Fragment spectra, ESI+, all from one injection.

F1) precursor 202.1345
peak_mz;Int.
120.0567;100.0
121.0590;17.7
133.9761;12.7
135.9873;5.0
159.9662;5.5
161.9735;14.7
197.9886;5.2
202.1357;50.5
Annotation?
Tentative composition C11H21ClN+. A better scan would help confirm this. Confidence 0.78. Retention time: 14.4 min.
Annotated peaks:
- 120.0567 C5H11ClN+ loss of C6H10
- 202.1357 precursor

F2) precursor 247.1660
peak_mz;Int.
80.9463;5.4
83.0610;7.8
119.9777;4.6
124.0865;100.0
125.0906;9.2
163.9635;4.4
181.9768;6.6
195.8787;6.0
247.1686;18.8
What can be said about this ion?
Tentative composition C12H19N6+. A better scan would help confirm this. Confidence 0.90. Retention time: 14.4 min.
Annotated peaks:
- 83.0610 C4H7N2+
- 124.0865 C6H10N3+
- 247.1686 precursor

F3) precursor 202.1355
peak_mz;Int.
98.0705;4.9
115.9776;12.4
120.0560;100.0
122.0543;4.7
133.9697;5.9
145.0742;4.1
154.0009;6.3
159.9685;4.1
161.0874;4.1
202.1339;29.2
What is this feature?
Tentative composition C11H21ClN+. A better scan would help confirm this. Confidence 0.79. Retention time: 14.4 min.
Annotated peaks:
- 120.0560 C5H11ClN+ loss of C6H10
- 202.1339 precursor

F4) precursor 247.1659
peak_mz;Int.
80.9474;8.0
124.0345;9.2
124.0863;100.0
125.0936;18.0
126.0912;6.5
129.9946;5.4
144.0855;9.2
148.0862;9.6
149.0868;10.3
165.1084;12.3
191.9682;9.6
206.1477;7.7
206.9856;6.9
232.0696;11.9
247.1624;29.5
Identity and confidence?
The ion is C12H19N6+. A better scan would help confirm this. Confidence 0.96. Retention time: 14.4 min.
Annotated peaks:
- 124.0863 C6H10N3+
- 148.0862 C8H10N3+ loss of C4H9N3

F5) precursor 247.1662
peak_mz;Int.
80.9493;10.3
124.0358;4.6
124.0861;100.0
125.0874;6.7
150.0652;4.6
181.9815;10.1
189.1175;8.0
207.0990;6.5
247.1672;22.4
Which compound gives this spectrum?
Tentative composition C12H19N6+. A better scan would help confirm this. Confidence 0.90. Retention time: 14.5 min.
Annotated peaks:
- 124.0861 C6H10N3+
- 247.1672 precursor

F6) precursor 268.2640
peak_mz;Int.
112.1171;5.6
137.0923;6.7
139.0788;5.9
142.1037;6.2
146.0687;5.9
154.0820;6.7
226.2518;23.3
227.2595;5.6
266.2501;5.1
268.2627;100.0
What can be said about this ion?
Tentative composition C17H34NO+. A better scan would help confirm this. Retention time: 14.5 min.

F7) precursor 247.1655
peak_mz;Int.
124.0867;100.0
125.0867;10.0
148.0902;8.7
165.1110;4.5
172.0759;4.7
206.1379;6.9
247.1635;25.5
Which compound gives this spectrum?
Tentative composition C12H19N6+. A better scan would help confirm this. Confidence 0.90. Retention time: 14.5 min.
Annotated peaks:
- 124.0867 C6H10N3+
- 206.1379 C10H16N5+ loss of C2H3N
- 247.1635 precursor

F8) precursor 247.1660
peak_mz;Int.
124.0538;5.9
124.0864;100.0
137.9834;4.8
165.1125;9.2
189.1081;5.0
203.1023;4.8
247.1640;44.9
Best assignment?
Tentative composition C12H19N6+. Confidence 0.74. Retention time: 14.5 min.
Annotated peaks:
- 124.0864 C6H10N3+
- 165.1125 C8H13N4+ loss of C4H6N2
- 203.1023 C9H11N6+ loss of C3H8
- 247.1640 precursor

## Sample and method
Mass spectrometer: maXis
Run type: blank
Title: CalTech murine model autism study
